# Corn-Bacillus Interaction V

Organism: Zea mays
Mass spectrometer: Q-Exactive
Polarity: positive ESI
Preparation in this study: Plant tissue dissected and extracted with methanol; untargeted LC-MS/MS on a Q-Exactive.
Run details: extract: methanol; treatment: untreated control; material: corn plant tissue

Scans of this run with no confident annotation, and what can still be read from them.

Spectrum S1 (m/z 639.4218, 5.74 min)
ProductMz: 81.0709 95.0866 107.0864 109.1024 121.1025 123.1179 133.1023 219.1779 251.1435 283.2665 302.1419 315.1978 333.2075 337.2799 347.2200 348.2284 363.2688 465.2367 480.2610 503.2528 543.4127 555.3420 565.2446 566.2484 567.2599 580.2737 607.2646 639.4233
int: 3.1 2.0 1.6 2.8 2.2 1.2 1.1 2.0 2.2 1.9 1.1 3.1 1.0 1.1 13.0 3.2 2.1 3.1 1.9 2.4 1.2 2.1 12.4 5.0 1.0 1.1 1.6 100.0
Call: Small ions: 107.0864 C8H11+.

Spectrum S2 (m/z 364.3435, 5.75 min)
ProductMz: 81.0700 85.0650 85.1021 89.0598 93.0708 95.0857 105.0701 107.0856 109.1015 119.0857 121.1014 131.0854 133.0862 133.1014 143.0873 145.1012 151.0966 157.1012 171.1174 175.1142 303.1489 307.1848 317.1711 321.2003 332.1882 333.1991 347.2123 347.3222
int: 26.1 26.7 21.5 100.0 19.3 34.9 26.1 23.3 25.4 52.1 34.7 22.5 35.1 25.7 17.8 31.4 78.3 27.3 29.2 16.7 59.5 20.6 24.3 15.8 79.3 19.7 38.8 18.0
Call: Ion formula C20H46NO4+; adduct and structure open. A better scan would help confirm this.

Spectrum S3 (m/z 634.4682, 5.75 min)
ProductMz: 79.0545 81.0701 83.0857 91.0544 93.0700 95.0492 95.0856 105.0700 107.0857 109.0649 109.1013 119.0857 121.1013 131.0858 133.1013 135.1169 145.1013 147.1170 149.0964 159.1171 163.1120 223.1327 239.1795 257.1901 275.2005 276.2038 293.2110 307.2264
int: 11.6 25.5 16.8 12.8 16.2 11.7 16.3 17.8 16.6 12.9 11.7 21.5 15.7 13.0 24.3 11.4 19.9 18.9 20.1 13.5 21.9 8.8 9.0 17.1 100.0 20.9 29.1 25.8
ann: [C6H7+] [C6H9+] [C6H11+] [C7H7+] [C7H9+] [C6H7O+] [C7H11+] [C8H9+] [C8H11+] [C7H9O+] [C8H13+] [C9H11+] - [C10H11+] - [C10H15+] [C11H13+] [C11H15+] [C10H13O+] [C12H15+] [C11H15O+] [C13H19O3+] [C18H23+] [C18H25O+] [C18H27O2+] - [C18H29O3+] [C19H31O3+]
Call: Tentative composition C37H64NO7+.
